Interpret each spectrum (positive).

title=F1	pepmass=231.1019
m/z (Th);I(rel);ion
55.9352;8;
84.0451;7;
88.9690;9;
114.9719;11;
115.0546;100;C9H7+
117.9600;6;
128.9511;53;
129.0703;15;C10H9+
130.0501;7;
135.9455;13;
146.9615;32;
153.0701;32;C12H9+ (loss of C2H6O3)
153.9559;7;
155.0857;27;C12H11+ (loss of C2H4O3)
158.9615;42;
171.0807;11;C12H11O+ (loss of C2H4O2)
176.9722;19;
181.0650;29;C13H9O+ (loss of CH6O2)
185.0964;59;C13H13O+ (loss of CH2O2)
199.0759;16;C13H11O2+ (loss of CH4O)
213.0912;19;C14H13O2+ (loss of H2O)
231.1020;12;C14H15O3+ (precursor)
//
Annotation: [M+H]+ of C14H14O3; best candidate, uncertain: Kawain, COC1=CC(=O)OC(C=Cc2ccccc2)C1. Class: Kavalactones. It comes off at 72 s.
Chance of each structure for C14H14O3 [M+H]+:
- Kawain, COC1=CC(=O)OC(C=Cc2ccccc2)C1 52%
- 3-(methoxymethylidene)-5-[(E)-2-phenylethenyl]oxolan-2-one, COC=C1CC(C=Cc2ccccc2)OC1=O 7%
- something else 41%

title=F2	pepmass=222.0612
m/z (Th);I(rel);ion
86.0971;18;
97.0290;15;C5H5O2+
109.0287;5;C6H5O2+
111.9692;6;
113.0238;61;C5H5O3+
113.9643;12;
121.0651;24;
125.0235;5;C6H5O3+ (loss of CH7NO4)
129.9536;6;
130.0500;11;
138.0914;5;
139.9634;20;
141.0183;13;C6H5O4+ (loss of CH7NO3)
143.0342;88;C6H7O4+ (loss of CH5NO3)
149.9787;7;
157.9742;17;
169.0134;100;C7H5O5+ (loss of 2 H2O + NH3)
176.0897;5;
181.0091;17;
187.0237;43;C7H7O6+ (loss of H2O + NH3)
198.9782;17;
222.0604;59;C7H12NO7+ (precursor)
//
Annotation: Likely formula C7H8O7 ([M+NH4]+, ion C7H12NO7+). It comes off at 73 s.

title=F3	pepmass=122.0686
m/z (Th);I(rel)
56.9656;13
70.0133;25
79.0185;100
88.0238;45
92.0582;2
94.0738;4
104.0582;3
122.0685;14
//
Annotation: Tentative composition C8H9O+. What was isolated is the M+1 isotope of that ion. It comes off at 75 s.

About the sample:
Organism or sample type: Piper methysticum
Instrument: Q Exactive
Strain: Honokane
Material: stem
Study: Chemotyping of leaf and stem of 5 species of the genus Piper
